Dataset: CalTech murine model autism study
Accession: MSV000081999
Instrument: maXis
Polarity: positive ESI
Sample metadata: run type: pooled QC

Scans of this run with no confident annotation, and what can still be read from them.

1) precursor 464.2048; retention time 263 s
76.0208:133[C2H6NS+] 139.1107:294[C9H15O+] 162.0210:120[C5H8NO3S+] 177.0336:76 179.0464:525 233.0607:111 245.0584:102 291.0796:51[C10H15N2O8+] 306.0595:62 308.0905:999[C10H18N3O6S+] 309.1011:169[C12H21O7S+] 446.1580:54 446.1962:250[C19H32N3O7S+ (H2O lost)] 464.2046:58[precursor]
[M+H]+ of C19H33N3O8S; probably 4-hydroxynonenal glutathione, CCCCCC(O)C(CC=O)SCC(NC(=O)CCC(N)C(=O)O)C(=O)NCC(=O)O or a near isomer. Likely class: Carboxylic acids and derivatives. Confidence 0.79.
Chance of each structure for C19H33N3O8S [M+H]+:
- GSHNA, CCCCCC1OC(O)CC1SCC(NC(=O)CCC(N)C(=O)O)C(=O)NCC(=O)O, p=0.30
- 4-hydroxynonenal glutathione, CCCCCC(O)C(CC=O)SCC(NC(=O)CCC(N)C(=O)O)C(=O)NCC(=O)O, p=0.24
- not listed, p=0.46

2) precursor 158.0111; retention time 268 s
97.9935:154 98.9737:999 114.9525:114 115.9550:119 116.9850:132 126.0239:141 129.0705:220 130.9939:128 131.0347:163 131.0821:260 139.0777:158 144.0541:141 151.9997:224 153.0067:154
Tentative composition C2H8NO5S+. This ion alone may not settle the call. Much of the strong signal is not assigned to this ion.

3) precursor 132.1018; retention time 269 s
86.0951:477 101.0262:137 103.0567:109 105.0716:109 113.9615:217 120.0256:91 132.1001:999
Precursor loses CH2O2 to 86.0951.
